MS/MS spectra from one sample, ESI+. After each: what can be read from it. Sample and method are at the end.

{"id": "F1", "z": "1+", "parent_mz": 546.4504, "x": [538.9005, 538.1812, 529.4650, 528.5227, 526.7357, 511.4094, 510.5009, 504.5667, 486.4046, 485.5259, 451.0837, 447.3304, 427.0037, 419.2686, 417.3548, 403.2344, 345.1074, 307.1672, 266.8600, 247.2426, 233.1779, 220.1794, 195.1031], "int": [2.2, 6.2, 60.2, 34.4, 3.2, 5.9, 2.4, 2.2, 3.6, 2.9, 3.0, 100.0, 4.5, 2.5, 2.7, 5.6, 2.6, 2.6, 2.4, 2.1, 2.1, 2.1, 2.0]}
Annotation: Best ion formula, uncertain: C34H60NO4+. This scan alone may not settle the call. Retention time: 46.2 min.

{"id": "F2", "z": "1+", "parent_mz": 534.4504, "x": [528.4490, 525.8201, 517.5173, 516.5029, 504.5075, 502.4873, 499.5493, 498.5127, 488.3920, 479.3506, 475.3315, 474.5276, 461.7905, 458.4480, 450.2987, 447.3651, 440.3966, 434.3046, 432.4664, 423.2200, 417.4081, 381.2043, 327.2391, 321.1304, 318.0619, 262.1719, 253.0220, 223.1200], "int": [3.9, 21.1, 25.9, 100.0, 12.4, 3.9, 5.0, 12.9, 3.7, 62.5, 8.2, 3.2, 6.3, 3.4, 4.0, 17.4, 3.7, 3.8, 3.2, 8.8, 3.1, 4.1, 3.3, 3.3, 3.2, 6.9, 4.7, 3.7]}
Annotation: Composition C33H60NO4+; not identified further. This scan alone may not settle the call. Much of the strong signal is not assigned to this ion. Retention time: 46.3 min.

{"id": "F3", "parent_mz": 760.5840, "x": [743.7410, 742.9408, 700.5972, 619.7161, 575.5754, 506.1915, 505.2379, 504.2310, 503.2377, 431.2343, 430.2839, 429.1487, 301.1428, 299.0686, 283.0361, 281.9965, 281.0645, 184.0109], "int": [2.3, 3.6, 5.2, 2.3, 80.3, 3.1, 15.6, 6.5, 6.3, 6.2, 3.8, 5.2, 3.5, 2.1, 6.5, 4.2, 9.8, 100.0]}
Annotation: Best ion formula, uncertain: C42H83NO8P+. Much of the strong signal is not assigned to this ion. Retention time: 46.0 min.

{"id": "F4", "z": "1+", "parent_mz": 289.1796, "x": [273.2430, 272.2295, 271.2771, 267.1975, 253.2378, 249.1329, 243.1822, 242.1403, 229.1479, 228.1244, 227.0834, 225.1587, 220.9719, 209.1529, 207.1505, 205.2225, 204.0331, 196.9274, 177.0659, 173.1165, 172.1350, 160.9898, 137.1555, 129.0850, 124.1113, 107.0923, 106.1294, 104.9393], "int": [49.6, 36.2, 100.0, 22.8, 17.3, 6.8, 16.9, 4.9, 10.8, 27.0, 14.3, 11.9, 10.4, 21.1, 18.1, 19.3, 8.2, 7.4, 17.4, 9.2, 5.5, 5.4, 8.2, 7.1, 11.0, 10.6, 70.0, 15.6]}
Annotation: Best ion formula, uncertain: C18H25O3+. This scan alone may not settle the call. Much of the strong signal is not assigned to this ion. Retention time: 46.1 min.

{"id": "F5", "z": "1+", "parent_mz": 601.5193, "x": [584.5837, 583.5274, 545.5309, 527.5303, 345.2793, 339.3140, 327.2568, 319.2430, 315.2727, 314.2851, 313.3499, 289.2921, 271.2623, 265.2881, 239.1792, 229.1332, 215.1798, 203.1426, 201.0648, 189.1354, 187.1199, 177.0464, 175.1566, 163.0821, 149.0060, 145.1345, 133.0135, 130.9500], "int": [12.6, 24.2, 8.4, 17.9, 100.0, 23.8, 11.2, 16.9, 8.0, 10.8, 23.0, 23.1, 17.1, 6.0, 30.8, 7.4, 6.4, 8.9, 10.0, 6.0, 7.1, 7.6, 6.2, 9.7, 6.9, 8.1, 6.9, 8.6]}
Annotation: Best ion formula, uncertain: C39H69O4+. Confidence 0.57. Retention time: 46.2 min.
Peak assignments: m/z 545.5309 C37H69O2+ loss of C2O2; m/z 345.2793 C23H37O2+; m/z 319.2430 C24H31+; m/z 271.2623 C17H35O2+; m/z 265.2881 C19H37+; m/z 239.1792 C18H23+; m/z 215.1798 C16H23+; m/z 203.1426 C14H19O+

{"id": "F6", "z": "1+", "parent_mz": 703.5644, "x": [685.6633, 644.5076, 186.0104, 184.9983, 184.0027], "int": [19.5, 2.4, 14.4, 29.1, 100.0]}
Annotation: Best ion formula, uncertain: C39H78N2O6P+. The selected precursor is its M+2 isotope peak. Retention time: 46.0 min.

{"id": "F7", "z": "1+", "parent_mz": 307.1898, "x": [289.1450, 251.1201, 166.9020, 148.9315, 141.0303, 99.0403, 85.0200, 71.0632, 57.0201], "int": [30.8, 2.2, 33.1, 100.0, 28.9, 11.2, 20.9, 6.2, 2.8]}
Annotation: Best ion formula, uncertain: C18H27O4+. This scan alone may not settle the call. Much of the strong signal is not assigned to this ion. Retention time: 46.2 min.

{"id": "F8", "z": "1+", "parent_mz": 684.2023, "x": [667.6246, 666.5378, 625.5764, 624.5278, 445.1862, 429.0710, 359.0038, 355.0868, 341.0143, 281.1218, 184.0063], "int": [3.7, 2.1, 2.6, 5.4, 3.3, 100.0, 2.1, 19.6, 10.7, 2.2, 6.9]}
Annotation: Likely siloxane background ion. This scan alone may not settle the call. Confidence 0.93. Retention time: 46.2 min.

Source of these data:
Organism or sample type: Homo sapiens
Mass spectrometer: LTQ Orbitrap Velos
Time: 3 hours
Material: Calu-3 2B4 cells
Method: lipidomics, positive mode
Treatment: MERS-CoV expressing RFP infection
Data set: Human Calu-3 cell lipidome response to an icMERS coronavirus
